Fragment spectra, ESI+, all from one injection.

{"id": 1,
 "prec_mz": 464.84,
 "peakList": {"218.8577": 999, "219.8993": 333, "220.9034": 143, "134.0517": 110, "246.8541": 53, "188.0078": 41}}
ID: Reads as inorganic or metal-containing ion. Eluted at 19.4 min.

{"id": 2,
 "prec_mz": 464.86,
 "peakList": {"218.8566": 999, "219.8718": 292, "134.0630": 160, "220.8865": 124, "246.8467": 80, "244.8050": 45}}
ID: Reads as inorganic or metal-containing ion. Eluted at 19.5 min.

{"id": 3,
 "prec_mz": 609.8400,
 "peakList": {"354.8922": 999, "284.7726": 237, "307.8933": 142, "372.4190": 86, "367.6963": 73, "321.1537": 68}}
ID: Reads as inorganic or metal-containing ion. Eluted at 1.1 min.

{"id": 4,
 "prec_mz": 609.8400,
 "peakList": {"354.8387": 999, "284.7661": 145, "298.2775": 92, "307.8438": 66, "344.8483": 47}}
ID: Reads as inorganic or metal-containing ion. Eluted at 4.6 min.

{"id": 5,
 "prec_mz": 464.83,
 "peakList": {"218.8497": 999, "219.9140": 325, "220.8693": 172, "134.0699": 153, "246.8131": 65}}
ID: Reads as inorganic or metal-containing ion. Eluted at 19.3 min.

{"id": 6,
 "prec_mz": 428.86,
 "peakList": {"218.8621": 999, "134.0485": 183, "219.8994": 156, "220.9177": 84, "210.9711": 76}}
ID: Reads as inorganic or metal-containing ion. Eluted at 17.9 min.

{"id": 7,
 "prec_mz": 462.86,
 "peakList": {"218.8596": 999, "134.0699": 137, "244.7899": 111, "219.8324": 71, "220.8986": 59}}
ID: Reads as inorganic or metal-containing ion. Eluted at 19.3 min.

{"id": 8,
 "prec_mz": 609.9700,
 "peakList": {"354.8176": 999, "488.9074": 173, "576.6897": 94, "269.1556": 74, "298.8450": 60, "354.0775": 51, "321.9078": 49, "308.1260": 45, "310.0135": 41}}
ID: Reads as inorganic or metal-containing ion. Eluted at 11.2 min.

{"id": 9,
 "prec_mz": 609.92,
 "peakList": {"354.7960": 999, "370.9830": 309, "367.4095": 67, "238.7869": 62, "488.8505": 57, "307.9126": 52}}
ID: Reads as inorganic or metal-containing ion. Eluted at 11.5 min.

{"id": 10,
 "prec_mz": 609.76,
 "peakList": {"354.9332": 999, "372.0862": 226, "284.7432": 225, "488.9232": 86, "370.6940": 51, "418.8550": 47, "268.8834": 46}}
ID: Reads as inorganic or metal-containing ion. Eluted at 8.1 min.

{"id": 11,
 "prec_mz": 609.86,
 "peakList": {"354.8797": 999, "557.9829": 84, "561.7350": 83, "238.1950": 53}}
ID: Reads as inorganic or metal-containing ion. Eluted at 15.2 min.

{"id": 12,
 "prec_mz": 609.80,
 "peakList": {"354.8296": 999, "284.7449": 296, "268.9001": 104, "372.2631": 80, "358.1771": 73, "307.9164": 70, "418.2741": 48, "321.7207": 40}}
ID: Reads as inorganic or metal-containing ion. Eluted at 0.7 min.

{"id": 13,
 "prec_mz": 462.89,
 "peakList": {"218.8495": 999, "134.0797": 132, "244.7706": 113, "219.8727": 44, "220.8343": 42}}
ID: Reads as inorganic or metal-containing ion. Eluted at 19.4 min.

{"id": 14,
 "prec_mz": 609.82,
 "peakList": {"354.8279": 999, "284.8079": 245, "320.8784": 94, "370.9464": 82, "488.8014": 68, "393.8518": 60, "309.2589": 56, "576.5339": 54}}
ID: Reads as inorganic or metal-containing ion. Eluted at 4.7 min.

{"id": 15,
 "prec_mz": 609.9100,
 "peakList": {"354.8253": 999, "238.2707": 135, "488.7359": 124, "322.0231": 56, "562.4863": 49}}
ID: Reads as inorganic or metal-containing ion. Eluted at 7.8 min.

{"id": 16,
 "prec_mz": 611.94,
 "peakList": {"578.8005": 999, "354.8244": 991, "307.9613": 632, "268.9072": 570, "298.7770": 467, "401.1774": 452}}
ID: Reads as inorganic or metal-containing ion. Eluted at 4.0 min.

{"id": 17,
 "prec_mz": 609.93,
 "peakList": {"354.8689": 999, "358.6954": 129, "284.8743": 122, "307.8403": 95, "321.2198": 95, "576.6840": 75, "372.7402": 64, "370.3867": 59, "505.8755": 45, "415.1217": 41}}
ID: Reads as inorganic or metal-containing ion. Eluted at 11.6 min.

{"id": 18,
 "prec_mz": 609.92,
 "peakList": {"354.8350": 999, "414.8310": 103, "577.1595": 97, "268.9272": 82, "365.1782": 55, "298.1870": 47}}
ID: Reads as inorganic or metal-containing ion. Eluted at 4.6 min.

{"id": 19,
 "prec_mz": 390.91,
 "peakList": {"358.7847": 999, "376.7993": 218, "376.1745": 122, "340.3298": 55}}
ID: Reads as inorganic or metal-containing ion. Eluted at 5.8 min.

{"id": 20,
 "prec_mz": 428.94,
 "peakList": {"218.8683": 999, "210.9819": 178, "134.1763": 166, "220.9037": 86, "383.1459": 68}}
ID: Reads as inorganic or metal-containing ion. Eluted at 18.0 min.

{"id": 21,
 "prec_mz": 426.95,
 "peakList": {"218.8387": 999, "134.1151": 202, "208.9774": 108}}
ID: Reads as inorganic or metal-containing ion. Eluted at 18.0 min.

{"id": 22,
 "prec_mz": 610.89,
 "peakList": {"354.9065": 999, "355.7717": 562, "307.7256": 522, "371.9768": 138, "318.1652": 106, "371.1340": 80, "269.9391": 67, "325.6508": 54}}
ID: Reads as inorganic or metal-containing ion. Eluted at 7.9 min.

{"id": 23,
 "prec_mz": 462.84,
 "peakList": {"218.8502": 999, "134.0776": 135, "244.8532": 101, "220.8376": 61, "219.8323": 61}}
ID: Reads as inorganic or metal-containing ion. Eluted at 19.3 min.

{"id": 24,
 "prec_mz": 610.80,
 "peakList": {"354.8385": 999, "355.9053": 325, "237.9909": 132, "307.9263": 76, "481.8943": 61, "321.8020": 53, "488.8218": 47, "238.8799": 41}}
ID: Reads as inorganic or metal-containing ion. Eluted at 1.0 min.

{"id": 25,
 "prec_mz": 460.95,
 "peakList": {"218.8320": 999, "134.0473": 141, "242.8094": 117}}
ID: Reads as inorganic or metal-containing ion. Eluted at 19.4 min.

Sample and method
Organism: Moorea producens
Instrument: TEMPUS TOF
Preparation in this study: Biomass extracted with CH2Cl2:MeOH 2:1, dried; UHPLC C18 reversed phase, ESI positive mode Q-TOF MS/MS; 3.3 µg injected.
Sample: material: cyanobacterial crude extract; extract: dichloromethane:methanol 2:1; strain: 3L
Dataset: Comparative genomics - PNAS - Moorea
